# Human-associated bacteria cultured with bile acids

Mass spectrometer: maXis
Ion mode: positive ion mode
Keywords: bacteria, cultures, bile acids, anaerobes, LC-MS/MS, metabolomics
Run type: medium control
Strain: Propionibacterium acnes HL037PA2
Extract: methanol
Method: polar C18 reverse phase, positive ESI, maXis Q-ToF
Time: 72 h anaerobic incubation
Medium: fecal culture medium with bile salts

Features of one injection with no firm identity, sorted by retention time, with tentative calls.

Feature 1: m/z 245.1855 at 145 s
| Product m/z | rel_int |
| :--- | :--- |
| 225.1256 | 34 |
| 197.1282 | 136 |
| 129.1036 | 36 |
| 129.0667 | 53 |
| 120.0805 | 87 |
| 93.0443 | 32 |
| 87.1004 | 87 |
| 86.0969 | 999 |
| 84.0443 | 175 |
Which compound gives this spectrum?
[M+H]+ of C12H24N2O3; probably H-Ile-Leu-OH, CCC(C)C(N)C(=O)NC(CC(C)C)C(=O)O or a near isomer. Class: Carboxylic acids and derivatives. Estimated probability 0.73.
Candidates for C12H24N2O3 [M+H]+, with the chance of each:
  Leucylleucine, CC(C)CC(N)C(=O)NC(CC(C)C)C(=O)O, p=0.30
  H-Leu-Ile-OH, CCC(C)C(NC(=O)C(N)CC(C)C)C(=O)O, p=0.08
  H-Ile-Leu-OH, CCC(C)C(N)C(=O)NC(CC(C)C)C(=O)O, p=0.06
  Isoleucylisoleucine, CCC(C)C(N)C(=O)NC(C(=O)O)C(C)CC, p=0.04
  none of these, p=0.52
Assigned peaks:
  84.0443 C4H6NO+ (loss of C8H19NO2)
  86.0969 C5H12N+ (loss of C7H13NO3)
  120.0805 C8H10N+ (loss of C4H15NO3)
  129.0667 C5H9N2O2+ (loss of C7H16O)
  197.1282 C10H17N2O2+ (loss of C2H8O)

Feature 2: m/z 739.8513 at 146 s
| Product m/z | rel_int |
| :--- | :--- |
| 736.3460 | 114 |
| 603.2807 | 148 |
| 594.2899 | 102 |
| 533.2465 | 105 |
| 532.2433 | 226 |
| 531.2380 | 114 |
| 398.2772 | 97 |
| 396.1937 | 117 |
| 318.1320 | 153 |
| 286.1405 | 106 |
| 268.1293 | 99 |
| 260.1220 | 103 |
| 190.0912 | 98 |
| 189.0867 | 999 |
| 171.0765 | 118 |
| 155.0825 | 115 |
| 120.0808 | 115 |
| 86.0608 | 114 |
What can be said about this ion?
Low-mass fragments fit 120.0808 C8H10N+, 86.0608 C4H8NO+.

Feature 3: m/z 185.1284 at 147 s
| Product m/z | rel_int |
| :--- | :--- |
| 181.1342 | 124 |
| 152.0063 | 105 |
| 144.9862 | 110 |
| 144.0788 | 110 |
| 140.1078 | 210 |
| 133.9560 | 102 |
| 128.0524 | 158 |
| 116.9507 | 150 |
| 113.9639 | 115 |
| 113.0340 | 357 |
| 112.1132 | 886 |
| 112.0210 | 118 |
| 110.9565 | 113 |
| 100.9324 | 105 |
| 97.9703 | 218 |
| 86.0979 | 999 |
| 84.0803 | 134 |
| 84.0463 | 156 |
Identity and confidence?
Ion formula probably C9H17N2O2+.
